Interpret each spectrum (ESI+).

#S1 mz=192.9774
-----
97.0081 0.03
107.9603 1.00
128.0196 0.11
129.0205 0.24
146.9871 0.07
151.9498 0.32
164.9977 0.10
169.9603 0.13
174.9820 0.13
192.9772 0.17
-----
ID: Probably not a sample metabolite as such: calcium adduct ion, CaC3H4N3O3Na+. Retention 34 s.

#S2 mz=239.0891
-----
80.9485 0.02
81.0705 0.02 (C6H9+)
82.9455 0.02
89.0603 0.28 (C4H9O2+)
95.0496 0.02 (C6H7O+)
95.0862 0.02 (C7H11+)
99.0446 0.02 (C5H7O2+)
105.0704 0.02 (C8H9+)
107.0857 0.02 (C8H11+)
109.0653 0.02 (C7H9O+)
111.0444 0.03 (C6H7O2+)
119.0859 0.02 (C9H11+)
123.0807 0.02
133.0861 0.14
133.1010 0.02
135.0808 0.01
137.0596 0.02 (C8H9O2+)
147.0804 0.02 (C10H11O+)
151.0756 0.02 (C9H11O2+)
165.0911 0.02 (C10H13O2+)
175.0758 0.02
175.1120 0.02
177.0892 0.03 (C9H14NaO2+)
179.0695 0.03
179.1065 0.02
180.8945 0.04
181.0474 0.02 (C7H10NaO4+)
193.0854 0.03
193.1220 0.02
195.0632 0.05 (C8H12NaO4+)
203.1063 0.02
207.0629 0.03 (C9H12NaO4+)
221.0789 0.11 (C10H14NaO4+)
221.1151 0.03
221.1520 0.02
239.0895 1.00 (precursor)
-----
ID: C10H16NaO5+; most likely C10H16O5 as [M+Na]+. No structure assigned. Retention 42 s.

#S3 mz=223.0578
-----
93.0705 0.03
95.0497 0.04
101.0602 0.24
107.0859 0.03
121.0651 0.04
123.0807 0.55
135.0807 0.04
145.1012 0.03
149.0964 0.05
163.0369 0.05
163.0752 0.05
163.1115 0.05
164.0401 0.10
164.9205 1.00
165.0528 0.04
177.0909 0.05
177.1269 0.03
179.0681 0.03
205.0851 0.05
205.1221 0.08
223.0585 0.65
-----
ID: Tentative composition C9H12NaO5+. Retention 45 s.

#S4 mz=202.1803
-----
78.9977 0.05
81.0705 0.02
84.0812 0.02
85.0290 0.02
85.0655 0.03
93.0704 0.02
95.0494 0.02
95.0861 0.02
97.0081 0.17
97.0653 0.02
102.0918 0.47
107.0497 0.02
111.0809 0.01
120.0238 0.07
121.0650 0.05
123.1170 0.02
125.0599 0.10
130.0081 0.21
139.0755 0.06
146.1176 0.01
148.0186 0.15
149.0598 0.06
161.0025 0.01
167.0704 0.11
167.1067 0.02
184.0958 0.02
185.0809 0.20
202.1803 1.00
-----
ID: Composition C11H24NO2+; not identified further. Retention 46 s.

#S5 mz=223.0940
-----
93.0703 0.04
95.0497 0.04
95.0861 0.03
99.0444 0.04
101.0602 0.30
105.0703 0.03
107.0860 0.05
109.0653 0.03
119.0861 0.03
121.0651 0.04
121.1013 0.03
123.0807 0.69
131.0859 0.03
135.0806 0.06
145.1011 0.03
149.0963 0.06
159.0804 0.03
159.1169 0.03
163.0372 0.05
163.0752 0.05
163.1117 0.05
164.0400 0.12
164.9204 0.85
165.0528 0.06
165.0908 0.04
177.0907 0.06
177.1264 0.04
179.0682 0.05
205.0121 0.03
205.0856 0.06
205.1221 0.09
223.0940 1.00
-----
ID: Tentative composition C10H16NaO4+. This spectrum alone may not be enough to confirm it. Retention 46 s.

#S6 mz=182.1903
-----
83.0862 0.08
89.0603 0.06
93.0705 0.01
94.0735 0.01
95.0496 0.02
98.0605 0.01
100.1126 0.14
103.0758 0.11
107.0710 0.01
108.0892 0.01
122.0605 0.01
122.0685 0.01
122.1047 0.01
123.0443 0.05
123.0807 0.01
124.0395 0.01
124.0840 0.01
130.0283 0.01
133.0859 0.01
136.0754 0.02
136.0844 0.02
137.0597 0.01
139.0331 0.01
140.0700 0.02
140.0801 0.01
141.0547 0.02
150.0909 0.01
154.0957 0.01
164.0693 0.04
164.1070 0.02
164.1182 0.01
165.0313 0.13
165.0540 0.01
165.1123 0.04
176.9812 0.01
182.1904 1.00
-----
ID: Tentative composition C12H24N+. Retention 85 s.

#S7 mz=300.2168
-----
81.0705 0.08 (C6H9+)
86.0970 1.00 (C5H12N+)
112.1125 0.05 (C7H14N+)
115.0393 0.05 (C5H7O3+)
123.1171 0.22 (C9H15+)
265.1070 0.03
300.2170 0.68 (precursor)
-----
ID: C16H30NO4+; most likely C16H29NO4 as [M+H]+. No structure assigned. Retention 225 s.
Chance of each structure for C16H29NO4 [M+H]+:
0.31 CCN1C(C)(C)CC(OC(=O)CCC(=O)OC)CC1(C)C
0.10 CCN1C(C)(C)CC(OC(=O)CCCC(=O)O)CC1(C)C (in silico)
0.59 none of these

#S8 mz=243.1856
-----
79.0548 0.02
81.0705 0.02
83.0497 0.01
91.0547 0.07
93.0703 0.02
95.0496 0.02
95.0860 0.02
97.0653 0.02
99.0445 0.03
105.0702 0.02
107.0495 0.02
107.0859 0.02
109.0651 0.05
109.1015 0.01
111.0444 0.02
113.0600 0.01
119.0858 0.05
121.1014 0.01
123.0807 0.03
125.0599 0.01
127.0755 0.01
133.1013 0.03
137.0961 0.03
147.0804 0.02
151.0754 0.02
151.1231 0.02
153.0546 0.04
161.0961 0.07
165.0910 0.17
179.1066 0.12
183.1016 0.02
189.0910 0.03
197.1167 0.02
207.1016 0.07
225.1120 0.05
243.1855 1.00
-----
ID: Fragments with one fitting formula: 151.1231 C9H15N2+, 119.0858 C9H11+, 109.1015 C8H13+, 107.0859 C8H11+, 105.0702 C8H9+, 95.0860 C7H11+, 93.0703 C7H9+, 91.0547 C7H7+, 81.0705 C6H9+, 79.0548 C6H7+. Retention 260 s.

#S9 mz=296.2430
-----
87.0447 0.05 (C4H7O2+)
89.0603 0.04
99.0809 0.04 (C6H11O+)
115.0758 0.05 (C6H11O2+)
117.0913 0.89 (C6H13O2+)
135.1016 0.05 (C6H15O3+)
175.1329 0.23
193.1434 0.05 (C9H21O4+)
251.1853 1.00 (C12H27O5+)
-----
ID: [M+NH4]+ of C14H30O5; best candidate, uncertain: CCOCC(C)OCC(C)OCC(C)OCC(C)O. Likely class: Organooxygen compounds. Retention 266 s.
Chance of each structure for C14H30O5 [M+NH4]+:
0.62 CCOCC(C)OCC(C)OCC(C)OCC(C)O
0.06 2-[2-[2-(2-ethoxypropoxy)propoxy]propoxy]propan-1-ol, CCOC(C)COC(C)COC(C)COC(C)CO
0.32 none of these

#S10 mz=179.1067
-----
79.0549 0.15 (C6H7+)
81.0341 0.10 (C5H5O+)
81.0705 0.24 (C6H9+)
83.0499 0.05 (C5H7O+)
91.0547 0.24 (C7H7+)
93.0704 0.30 (C7H9+)
95.0497 0.22 (C6H7O+)
95.0860 0.21 (C7H11+)
99.0443 0.05 (C5H7O2+)
105.0340 0.05 (C7H5O+)
105.0703 0.51 (C8H9+)
107.0496 0.08 (C7H7O+)
107.0859 0.21 (C8H11+)
109.0651 0.25 (C7H9O+)
109.1015 0.18 (C8H13+)
117.0703 0.06 (C9H9+)
119.0497 0.05 (C8H7O+)
119.0858 0.49 (C9H11+)
121.0650 0.27 (C8H9O+)
121.1014 0.32
123.0445 0.07 (C7H7O2+)
123.0807 0.18
123.1171 0.09 (C9H15+)
133.0650 0.49 (C9H9O+)
133.1013 0.71
135.0805 0.11
135.1169 0.07 (C10H15+)
137.0598 0.14 (C8H9O2+)
137.0962 0.42
143.0854 0.08 (C11H11+)
151.0758 0.12 (C9H11O2+)
151.1118 0.56 (C10H15O+)
161.0598 0.72
161.0961 0.47 (C11H13O+)
161.1324 0.31
179.1067 1.00 (precursor)
-----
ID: C11H15O2+; most likely C11H14O2 as [M+H]+. No structure assigned. Retention 315 s.

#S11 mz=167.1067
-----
79.0549 0.12 (C6H7+)
81.0705 0.08 (C6H9+)
83.0497 0.04
84.9603 1.00
91.0548 0.06 (C7H7+)
93.0704 0.21 (C7H9+)
95.0496 0.06 (C6H7O+)
95.0860 0.05 (C7H11+)
97.0653 0.06 (C6H9O+)
102.9707 0.24
105.0703 0.07 (C8H9+)
107.0495 0.04
107.0859 0.55 (C8H11+)
109.0651 0.18 (C7H9O+)
111.0808 0.04
120.9810 0.12
121.0651 0.09 (C8H9O+)
121.1014 0.32
123.0807 0.07
125.0598 0.07 (C7H9O2+)
125.0962 0.10 (C8H13O+)
125.9864 0.04
131.0856 0.07 (C10H11+)
139.0754 0.08 (C8H11O2+)
139.1118 0.05 (C9H15O+)
143.9969 0.06
149.0235 0.03
149.0599 0.04
149.0961 0.19 (C10H13O+)
167.1066 0.24 (precursor)
-----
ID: C10H15O2+; most likely C10H14O2 as [M+H]+. No structure assigned. Retention 316 s.

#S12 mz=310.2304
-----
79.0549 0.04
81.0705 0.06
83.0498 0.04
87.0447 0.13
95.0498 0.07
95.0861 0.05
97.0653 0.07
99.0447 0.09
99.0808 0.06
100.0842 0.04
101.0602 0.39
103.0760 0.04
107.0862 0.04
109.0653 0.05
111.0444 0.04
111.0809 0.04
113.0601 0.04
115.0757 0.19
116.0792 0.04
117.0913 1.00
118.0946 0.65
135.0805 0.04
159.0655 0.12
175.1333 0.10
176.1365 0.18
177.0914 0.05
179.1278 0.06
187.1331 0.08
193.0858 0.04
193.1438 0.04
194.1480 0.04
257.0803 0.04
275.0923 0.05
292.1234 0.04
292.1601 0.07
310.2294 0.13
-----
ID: Tentative composition C15H33O6+. What was isolated is the M+1 isotope of that ion. Retention 322 s.

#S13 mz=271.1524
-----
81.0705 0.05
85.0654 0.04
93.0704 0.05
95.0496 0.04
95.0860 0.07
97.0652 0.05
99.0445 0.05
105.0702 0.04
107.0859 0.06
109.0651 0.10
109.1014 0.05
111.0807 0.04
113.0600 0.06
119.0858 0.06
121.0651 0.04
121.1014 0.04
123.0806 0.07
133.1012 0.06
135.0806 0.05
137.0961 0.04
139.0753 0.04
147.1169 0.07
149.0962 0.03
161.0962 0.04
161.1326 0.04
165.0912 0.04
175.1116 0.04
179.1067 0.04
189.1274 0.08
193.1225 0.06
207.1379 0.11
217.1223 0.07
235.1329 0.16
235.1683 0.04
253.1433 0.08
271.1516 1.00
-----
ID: Tentative formulas, best first: C8H24N4O4P+ 0.33. Mass differences fit H2O to 253.1433, 2 H2O to 235.1329, 3 H2O to 217.1223, CH2O2 + H2O to 207.1379. Fragments with one fitting formula: 161.1326 C12H17+, 149.0962 C10H13O+, 147.1169 C11H15+, 121.0651 C8H9O+, 119.0858 C9H11+, 113.0600 C6H9O2+, 111.0807 C7H11O+, 109.1014 C8H13+, 109.0651 C7H9O+, 107.0859 C8H11+, 105.0702 C8H9+, 99.0445 C5H7O2+, 95.0860 C7H11+, 93.0704 C7H9+, 85.0654 C5H9O+, 81.0705 C6H9+. Retention 328 s.

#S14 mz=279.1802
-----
81.0705 0.03
87.0446 1.00 (C4H7O2+)
95.0496 0.04 (C6H7O+)
95.0861 0.03
99.0445 0.04 (C5H7O2+)
109.0652 0.05 (C7H9O+)
117.0913 0.10 (C6H13O2+)
123.0807 0.04
149.0234 0.04
219.0563 0.06
219.1006 0.04
221.1152 0.05
261.1119 0.04
261.1488 0.06
-----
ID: C13H27O6+; most likely C13H26O6 as [M+H]+. No structure assigned. Retention 340 s.

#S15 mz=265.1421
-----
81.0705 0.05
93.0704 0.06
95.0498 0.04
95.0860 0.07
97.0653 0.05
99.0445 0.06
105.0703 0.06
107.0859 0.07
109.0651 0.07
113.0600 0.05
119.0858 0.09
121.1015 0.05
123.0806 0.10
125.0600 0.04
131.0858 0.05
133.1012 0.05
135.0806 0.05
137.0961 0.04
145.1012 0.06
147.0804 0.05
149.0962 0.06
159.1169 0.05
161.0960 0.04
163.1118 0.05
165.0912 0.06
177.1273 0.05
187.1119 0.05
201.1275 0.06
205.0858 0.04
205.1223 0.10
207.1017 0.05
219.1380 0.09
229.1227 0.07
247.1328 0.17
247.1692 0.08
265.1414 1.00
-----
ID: Mass differences fit H2O to 247.1328, 2 H2O to 229.1227, CH2O2 to 219.1380, C2H4O2 to 205.1223. Fragments with one fitting formula: 163.1118 C11H15O+, 159.1169 C12H15+, 149.0962 C10H13O+, 147.0804 C10H11O+, 145.1012 C11H13+, 131.0858 C10H11+, 125.0600 C7H9O2+, 119.0858 C9H11+, 113.0600 C6H9O2+, 109.0651 C7H9O+, 107.0859 C8H11+, 105.0703 C8H9+, 99.0445 C5H7O2+, 97.0653 C6H9O+, 95.0860 C7H11+, 95.0498 C6H7O+, 93.0704 C7H9+, 81.0705 C6H9+. Retention 365 s.

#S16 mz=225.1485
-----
81.0695 0.11 (C6H9+)
93.0704 0.09 (C7H9+)
95.0496 0.07 (C6H7O+)
95.0860 0.17 (C7H11+)
97.0653 0.08 (C6H9O+)
99.0445 0.14 (C5H7O2+)
105.0703 0.09 (C8H9+)
107.0859 0.16 (C8H11+)
109.0652 0.12 (C7H9O+)
109.1016 0.09 (C8H13+)
111.0808 0.06 (C7H11O+)
113.0601 0.06 (C6H9O2+)
119.0858 0.14 (C9H11+)
121.1015 0.14
123.0807 0.24
123.1171 0.12 (C9H15+)
133.1013 0.09
137.0961 0.10
147.1169 0.15 (C11H15+)
149.0962 0.15 (C10H13O+)
151.0755 0.06 (C9H11O2+)
151.1118 0.07 (C10H15O+)
153.0699 0.26
161.0962 0.07 (C11H13O+)
161.1326 0.14 (C12H17+)
165.0911 0.13 (C10H13O2+)
165.1275 0.12 (C11H17O+)
167.1067 0.10 (C10H15O2+)
179.1069 0.09 (C11H15O2+)
179.1431 0.09 (C12H19O+)
181.0648 1.00
183.1357 0.14
189.1275 0.12 (C13H17O+)
207.1019 0.11
207.1380 0.29 (C13H19O2+)
225.1490 0.20 (precursor)
-----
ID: Composition C13H21O3+; not identified further. Retention 372 s.

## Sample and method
Species named by the depositors: Lingulodinium
Acquired on: Q Exactive
Material: sea spray aerosol (PPL extracted)
Method: positive mode
Setting: coastal pier, red tide bloom
Project: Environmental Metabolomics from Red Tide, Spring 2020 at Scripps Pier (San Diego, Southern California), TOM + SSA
